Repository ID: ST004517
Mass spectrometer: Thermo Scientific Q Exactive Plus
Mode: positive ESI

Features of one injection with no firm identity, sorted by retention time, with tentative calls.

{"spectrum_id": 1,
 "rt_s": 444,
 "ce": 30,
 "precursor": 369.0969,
 "data": [[265.0858, 100, "C17H13O3+"], [297.1122, 64, "C18H17O4+"], [323.0916, 44, "C19H15O5+"], [237.0909, 40, "C16H13O2+"], [341.1019, 36, "C19H17O6+"], [89.0597, 22, "C4H9O2+"], [87.0441, 19, "C4H7O2+"], [291.0647, 16, "C18H11O4+"], [266.0903, 12], [245.0450, 11, "C13H9O5+"]]}
Annotation: Ion formula probably C20H17O7+. (p = 0.63).
Candidates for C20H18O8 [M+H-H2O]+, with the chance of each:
- 9% DCA-CC, COc1cc(C2Oc3c(OC)cc(C=CC(=O)O)cc3C2C(=O)O)ccc1O
- 7% COc1cc(C=C2C(=O)OC(c3ccc(O)c(OC)c3)C2C(=O)O)ccc1O
- 7% Dehydrodiferulic dilactone, COc1cc(C2OC(=O)C3C(c4ccc(O)c(OC)c4)OC(=O)C23)ccc1O
- 3% COc1cc(C=C(C(=O)O)C(=Cc2ccc(O)c(OC)c2)C(=O)O)ccc1O
- 74% something else

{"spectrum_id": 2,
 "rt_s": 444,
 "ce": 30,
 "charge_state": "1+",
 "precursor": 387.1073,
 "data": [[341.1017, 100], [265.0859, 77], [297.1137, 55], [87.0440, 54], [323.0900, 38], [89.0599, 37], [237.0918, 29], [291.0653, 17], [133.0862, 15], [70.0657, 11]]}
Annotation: Neutral losses: CH2O2 to 341.1017. Fragments with one fitting formula: 133.0862 C6H13O3+, 89.0599 C4H9O2+, 87.0440 C4H7O2+, 70.0657 C4H8N+. Often a marker: 133.0862 (polyethylene glycol unit), 89.0599 (polyethylene glycol unit); isomers are possible. Formula: undetermined. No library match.

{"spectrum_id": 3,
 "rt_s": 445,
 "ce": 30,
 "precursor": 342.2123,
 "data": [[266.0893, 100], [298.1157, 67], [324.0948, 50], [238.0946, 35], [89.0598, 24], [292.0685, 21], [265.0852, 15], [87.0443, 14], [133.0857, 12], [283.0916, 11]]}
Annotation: Ion formula probably C14H32NO8+. Another ion of the same compound would help confirm this. Much of the strong signal is not assigned to this ion. The spectrum may be mixed.

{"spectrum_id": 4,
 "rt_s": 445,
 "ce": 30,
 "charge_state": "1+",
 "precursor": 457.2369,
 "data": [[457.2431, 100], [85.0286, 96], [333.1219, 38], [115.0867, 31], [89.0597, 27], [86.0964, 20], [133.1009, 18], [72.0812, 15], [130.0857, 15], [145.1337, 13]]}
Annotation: Fragments with one fitting formula: 145.1337 C7H17N2O+, 133.1009 C10H13+, 115.0867 C5H11N2O+, 89.0597 C4H9O2+, 86.0964 C5H12N+, 85.0286 C4H5O2+, 72.0812 C4H10N+. Often a marker: 89.0597 (polyethylene glycol unit), 86.0964 (leucine or isoleucine immonium); isomers are possible. Formula: undetermined. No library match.

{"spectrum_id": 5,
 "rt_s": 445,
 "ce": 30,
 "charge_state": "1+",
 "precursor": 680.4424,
 "data": [[680.4460, 100, "precursor"], [89.0598, 98, "C4H9O2+"], [133.0858, 55, "C6H13O3+"], [635.3860, 34, "C28H59O15+"], [103.0388, 27, "C4H7O3+"], [87.0442, 21, "C4H7O2+"], [177.1120, 20, "C8H17O4+"], [636.3936, 6], [147.0657, 5, "C6H11O4+"], [131.0700, 4, "C6H11O3+"]]}
Annotation: Tentatively OCCOCCOCCOCCOCCOCCOCCCCOCCOCCOCCOCCOCCOCCOCCO or a related isomer (C30H62O15, [M+NH4]+). Class: Organooxygen compounds. (p = 0.51).
Candidates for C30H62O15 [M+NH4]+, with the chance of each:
- 30% CCOCCOCCOCCOCCOCCOCCOCCOCCOCCOCCOCCOCCOCCOCCO
- 17% OCCOCCOCCOCCOCCOCCOCCCCOCCOCCOCCOCCOCCOCCOCCO
- 53% something else

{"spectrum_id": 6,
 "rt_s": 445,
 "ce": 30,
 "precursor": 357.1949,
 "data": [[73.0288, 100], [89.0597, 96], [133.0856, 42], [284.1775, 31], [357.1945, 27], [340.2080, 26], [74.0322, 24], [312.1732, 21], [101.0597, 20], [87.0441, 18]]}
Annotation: Ion formula probably C14H30NO9+. What was isolated is the M+1 isotope of that ion. (p = 0.72) The spectrum may be mixed.

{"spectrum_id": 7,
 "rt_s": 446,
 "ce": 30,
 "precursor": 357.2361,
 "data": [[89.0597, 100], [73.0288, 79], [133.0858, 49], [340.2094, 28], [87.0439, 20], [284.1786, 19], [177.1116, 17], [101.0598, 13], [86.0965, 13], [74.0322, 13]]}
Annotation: Fragments with one fitting formula: 133.0858 C6H13O3+, 101.0598 C5H9O2+, 89.0597 C4H9O2+, 87.0439 C4H7O2+, 86.0965 C5H12N+, 73.0288 C3H5O2+. Often a marker: 133.0858 (polyethylene glycol unit), 89.0597 (polyethylene glycol unit); isomers are possible. Formula: undetermined. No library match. The spectrum may be mixed.

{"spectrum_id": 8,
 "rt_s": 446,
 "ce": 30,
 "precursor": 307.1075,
 "data": [[307.1075, 100, "precursor"], [164.0705, 55, "C9H10NO2+"], [261.1021, 55, "C17H13N2O+"], [182.0810, 16], [138.0912, 16], [136.0754, 11, "C8H10NO+"], [124.0755, 10], [152.0706, 9, "C8H10NO2+"], [166.0864, 5], [170.0807, 5]]}
Annotation: Ion formula probably C18H15N2O3+. (p = 0.59) The spectrum may be mixed.

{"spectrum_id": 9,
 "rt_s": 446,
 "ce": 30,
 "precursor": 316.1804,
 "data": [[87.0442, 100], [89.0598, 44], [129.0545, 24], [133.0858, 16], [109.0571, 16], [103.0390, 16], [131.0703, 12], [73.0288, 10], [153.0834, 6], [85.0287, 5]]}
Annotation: Fragments with one fitting formula: 103.0390 C4H7O3+, 89.0598 C4H9O2+, 87.0442 C4H7O2+, 85.0287 C4H5O2+, 73.0288 C3H5O2+. Often a marker: 89.0598 (polyethylene glycol unit); isomers are possible. Formula: undetermined. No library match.

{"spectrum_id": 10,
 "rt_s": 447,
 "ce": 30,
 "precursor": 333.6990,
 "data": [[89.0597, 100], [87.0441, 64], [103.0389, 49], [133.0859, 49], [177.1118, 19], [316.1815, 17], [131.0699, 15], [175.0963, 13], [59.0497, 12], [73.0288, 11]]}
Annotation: Fragments with one fitting formula: 133.0859 C6H13O3+, 103.0389 C4H7O3+, 89.0597 C4H9O2+, 87.0441 C4H7O2+, 73.0288 C3H5O2+, 59.0497 C3H7O+. Often a marker: 133.0859 (polyethylene glycol unit), 89.0597 (polyethylene glycol unit); isomers are possible. Formula: undetermined. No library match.

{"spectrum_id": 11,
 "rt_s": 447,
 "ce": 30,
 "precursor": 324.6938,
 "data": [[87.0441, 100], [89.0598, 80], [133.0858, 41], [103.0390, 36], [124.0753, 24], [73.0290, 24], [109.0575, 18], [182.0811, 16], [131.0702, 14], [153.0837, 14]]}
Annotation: Fragments with one fitting formula: 103.0390 C4H7O3+, 89.0598 C4H9O2+, 87.0441 C4H7O2+, 73.0290 C3H5O2+. Often a marker: 89.0598 (polyethylene glycol unit); isomers are possible. Formula: undetermined. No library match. The spectrum may be mixed.

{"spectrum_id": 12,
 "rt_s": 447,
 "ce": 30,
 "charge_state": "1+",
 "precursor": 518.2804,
 "data": [[73.0288, 100, "C3H5O2+"], [518.2800, 29, "precursor"], [103.0389, 27, "C4H7O3+"], [89.0597, 23, "C4H9O2+"], [483.2428, 14, "C21H39O12+"], [133.0857, 14, "C6H13O3+"], [87.0442, 9, "C4H7O2+"], [205.1068, 5, "C9H17O5+"], [501.2567, 5], [147.0652, 5, "C6H11O4+"]]}
Annotation: C21H44NO13+; most likely C21H40O13 as [M+NH4]+. No structure assigned. Class: Carboxylic acids and derivatives. (p = 0.85).
Candidates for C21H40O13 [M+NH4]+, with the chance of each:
- 12% O=COCCOCCOCCOCCOCCOCCOCCOCCOCCOCC(=O)O (in silico)
- 5% COC(=O)COCCOCCOCCOCCOCCOCCOCCOCCOCC(=O)O
- 83% something else

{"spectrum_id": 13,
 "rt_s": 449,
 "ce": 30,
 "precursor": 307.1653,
 "data": [[164.0705, 100, "C9H10NO2+"], [261.1022, 79], [138.0912, 34, "C8H12NO+"], [182.0812, 28, "C9H12NO3+"], [124.0757, 21, "C7H10NO+"], [136.0757, 18, "C8H10NO+"], [152.0706, 15, "C8H10NO2+"], [289.1545, 10, "C16H21N2O3+"], [100.0756, 9, "C5H10NO+"], [123.0439, 9, "C7H7O2+"]]}
Annotation: Composition C16H23N2O4+; not identified further. This scan alone may not settle the call. (p = 0.97)

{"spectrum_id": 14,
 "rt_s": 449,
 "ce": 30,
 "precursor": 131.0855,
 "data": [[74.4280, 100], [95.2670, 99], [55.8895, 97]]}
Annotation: Ion formula probably C10H11+. Possibly formed in the source. Much of the strong signal is not assigned to this ion. The spectrum may be mixed.

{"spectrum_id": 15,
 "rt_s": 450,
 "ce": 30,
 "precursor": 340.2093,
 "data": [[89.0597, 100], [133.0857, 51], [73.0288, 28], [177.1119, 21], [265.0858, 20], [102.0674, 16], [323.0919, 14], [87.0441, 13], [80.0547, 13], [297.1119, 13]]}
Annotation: Fragments with one fitting formula: 133.0857 C6H13O3+, 89.0597 C4H9O2+, 87.0441 C4H7O2+, 73.0288 C3H5O2+. Often a marker: 133.0857 (polyethylene glycol unit), 89.0597 (polyethylene glycol unit); isomers are possible. Formula: undetermined. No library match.
